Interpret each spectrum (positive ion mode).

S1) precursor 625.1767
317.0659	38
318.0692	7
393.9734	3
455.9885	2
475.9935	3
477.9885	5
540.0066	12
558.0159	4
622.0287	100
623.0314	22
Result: Ion formula C28H33O16+; adduct and structure open. Much of the strong signal is not assigned to this ion. Eluted at 4.0 min.

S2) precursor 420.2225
70.0649	4 [C4H8N+]
84.0798	9 [C5H10N+]
97.1016	6 [C7H13+]
110.0694	7
116.0702	100 [C5H10NO2+]
117.0719	4
120.0820	7
125.0963	8 [C8H13O+]
127.0380	4 [C6H7O3+]
129.1024	8
136.0749	4 [C8H10NO+]
167.0712	4
194.1533	4 [C12H20NO+]
212.1649	15
226.1551	4
240.1596	38 [C13H22NO3+]
241.1635	11
258.1700	54 [C13H24NO4+]
259.1758	15
Result: Likely formula C19H33NO9 ([M+H]+, ion C19H34NO9+). Confidence 0.89. Eluted at 3.7 min.

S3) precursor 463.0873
120.0780	3
129.0995	2
229.1552	3
287.0554	25
288.0579	5
303.0498	100 [C15H11O7+]
304.0551	13
414.3371	5
415.3438	2
Result: Likely formula C21H18O12 ([M+H]+, ion C21H19O12+). Confidence 0.89. Eluted at 4.0 min.

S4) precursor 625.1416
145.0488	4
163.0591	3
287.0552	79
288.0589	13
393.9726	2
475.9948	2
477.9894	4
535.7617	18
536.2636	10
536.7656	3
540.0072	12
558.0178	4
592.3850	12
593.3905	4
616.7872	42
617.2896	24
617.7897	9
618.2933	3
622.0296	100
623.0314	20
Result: Tentative composition C27H29O17+. Much of the strong signal is not assigned to this ion. Eluted at 3.6 min.

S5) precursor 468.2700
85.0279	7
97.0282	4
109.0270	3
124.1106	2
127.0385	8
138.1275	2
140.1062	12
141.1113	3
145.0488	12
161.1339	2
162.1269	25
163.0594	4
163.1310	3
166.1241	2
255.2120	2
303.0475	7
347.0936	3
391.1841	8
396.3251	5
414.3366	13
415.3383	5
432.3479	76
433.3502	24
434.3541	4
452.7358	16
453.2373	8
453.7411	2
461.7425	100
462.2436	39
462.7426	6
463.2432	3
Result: Fragments with one fitting formula: 162.1269 C11H16N+, 127.0385 C6H7O3+, 85.0279 C4H5O2+. Formula: undetermined. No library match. Eluted at 4.2 min.

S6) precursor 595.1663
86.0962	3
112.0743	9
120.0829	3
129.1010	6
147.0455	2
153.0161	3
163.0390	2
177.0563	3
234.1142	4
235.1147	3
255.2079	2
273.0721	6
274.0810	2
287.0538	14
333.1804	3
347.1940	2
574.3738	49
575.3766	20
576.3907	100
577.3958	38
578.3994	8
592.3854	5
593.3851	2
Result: Tentative composition C27H31O15+. Much of the strong signal is not assigned to this ion. Eluted at 4.0 min.

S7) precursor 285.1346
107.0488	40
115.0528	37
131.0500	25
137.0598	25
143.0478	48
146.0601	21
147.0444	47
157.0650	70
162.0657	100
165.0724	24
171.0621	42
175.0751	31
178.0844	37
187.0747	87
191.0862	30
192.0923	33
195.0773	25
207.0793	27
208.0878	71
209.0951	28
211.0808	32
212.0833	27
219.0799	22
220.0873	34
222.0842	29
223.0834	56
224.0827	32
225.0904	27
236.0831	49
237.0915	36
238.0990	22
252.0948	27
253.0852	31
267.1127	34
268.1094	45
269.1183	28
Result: Reads as calcium adduct ion (CaC11H26O4Na+). Confidence 0.55. Eluted at 3.7 min.

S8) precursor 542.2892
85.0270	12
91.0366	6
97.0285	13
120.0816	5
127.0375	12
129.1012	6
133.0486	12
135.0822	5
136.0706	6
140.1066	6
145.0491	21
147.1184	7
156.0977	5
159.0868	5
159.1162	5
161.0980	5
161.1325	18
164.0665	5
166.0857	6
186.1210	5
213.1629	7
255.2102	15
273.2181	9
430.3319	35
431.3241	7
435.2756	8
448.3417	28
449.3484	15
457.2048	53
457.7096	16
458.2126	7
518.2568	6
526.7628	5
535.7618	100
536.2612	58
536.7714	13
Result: Fragments with one fitting formula: 161.1325 C12H17+, 145.0491 C6H9O4+, 140.1066 C8H14NO+, 97.0285 C5H5O2+. Formula: undetermined. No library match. Eluted at 4.1 min.

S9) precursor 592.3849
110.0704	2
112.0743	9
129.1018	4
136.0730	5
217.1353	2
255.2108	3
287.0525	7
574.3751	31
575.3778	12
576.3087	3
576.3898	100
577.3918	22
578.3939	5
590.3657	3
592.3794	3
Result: Tentative composition C33H54NO8+. The call may need more than this one scan. Eluted at 4.0 min.

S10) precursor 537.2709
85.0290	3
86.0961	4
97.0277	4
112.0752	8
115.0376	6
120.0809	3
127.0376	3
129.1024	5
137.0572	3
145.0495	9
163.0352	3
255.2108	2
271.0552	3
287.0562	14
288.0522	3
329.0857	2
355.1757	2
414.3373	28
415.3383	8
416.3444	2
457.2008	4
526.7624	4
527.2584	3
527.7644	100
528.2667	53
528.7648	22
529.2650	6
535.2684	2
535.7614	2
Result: Fragments with one fitting formula: 129.1024 C6H13N2O+, 112.0752 C6H10NO+. Formula: undetermined. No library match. Eluted at 4.1 min.

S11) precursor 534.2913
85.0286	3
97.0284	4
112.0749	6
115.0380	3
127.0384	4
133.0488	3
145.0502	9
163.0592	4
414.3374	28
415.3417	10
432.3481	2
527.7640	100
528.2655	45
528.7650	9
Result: Tentative composition C25H44NO11+. Much of the strong signal is not assigned to this ion. Eluted at 4.1 min.

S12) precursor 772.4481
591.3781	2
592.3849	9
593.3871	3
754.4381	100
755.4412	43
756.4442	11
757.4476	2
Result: Likely formula C39H65NO14 ([M+H]+, ion C39H66NO14+). Eluted at 3.8 min.

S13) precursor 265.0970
167.0600	9 [C11H7N2+ (loss of C5H6O2)]
185.0706	12 [C11H9N2O+ (loss of C5H4O)]
205.0761	4
206.0835	100 [C14H10N2+•]
207.0893	30
208.0947	4
209.1063	2
219.0911	26 [C15H11N2+ (loss of CH2O2)]
220.0964	5
235.0865	9 [C15H11N2O+ (loss of CH2O)]
247.0862	42 [C16H11N2O+ (loss of H2O)]
248.0916	9
265.0969	100 [C16H13N2O2+ (precursor)]
Result: [M+H]+ of C16H12N2O2, probably Perlolyrine, OCc1ccc(-c2nccc3c2[nH]c2ccccc23)o1. Confidence 0.74. Eluted at 3.9 min.
Structure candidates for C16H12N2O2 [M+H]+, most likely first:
  Perlolyrine, OCc1ccc(-c2nccc3c2[nH]c2ccccc23)o1: 0.74
  other: 0.26

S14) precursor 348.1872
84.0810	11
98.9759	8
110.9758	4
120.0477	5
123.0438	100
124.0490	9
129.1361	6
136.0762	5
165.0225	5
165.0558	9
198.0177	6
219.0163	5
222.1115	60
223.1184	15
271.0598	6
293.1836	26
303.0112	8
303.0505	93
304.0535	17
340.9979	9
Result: Fragments with one fitting formula: 123.0438 C7H7O2+, 84.0810 C5H10N+. Formula: undetermined. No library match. Eluted at 3.8 min.

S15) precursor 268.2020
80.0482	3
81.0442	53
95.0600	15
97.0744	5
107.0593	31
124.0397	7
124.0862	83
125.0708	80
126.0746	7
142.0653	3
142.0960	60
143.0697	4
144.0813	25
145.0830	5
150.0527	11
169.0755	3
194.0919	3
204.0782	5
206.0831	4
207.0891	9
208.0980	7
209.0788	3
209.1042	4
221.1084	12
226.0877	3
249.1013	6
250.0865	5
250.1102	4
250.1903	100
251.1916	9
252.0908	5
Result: Mass differences fit H2O to 250.1903. Candidate ion formulas, none certain: C14H26N3O2+ (50% of fragment height). If right, neutral C14H25N3O2, [M+H]+. Assuming C14H26N3O2+: peaks explained: 250.1903 C14H24N3O+, 142.0960 C6H12N3O+, 125.0708 C6H9N2O+, 124.0862 C6H10N3+, 124.0397 C6H6NO2+, 107.0593 C6H7N2+, 95.0600 C5H7N2+, 81.0442 C4H5N2+. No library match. Eluted at 3.9 min.

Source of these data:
Source given for the study: food metagenome
Mass spectrometer: maXis
Preparation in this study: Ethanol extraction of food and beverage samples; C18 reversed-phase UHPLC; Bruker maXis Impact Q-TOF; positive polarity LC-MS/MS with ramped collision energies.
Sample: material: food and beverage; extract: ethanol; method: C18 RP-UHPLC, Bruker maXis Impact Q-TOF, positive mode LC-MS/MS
Study: Global Foodomics dataset 3500
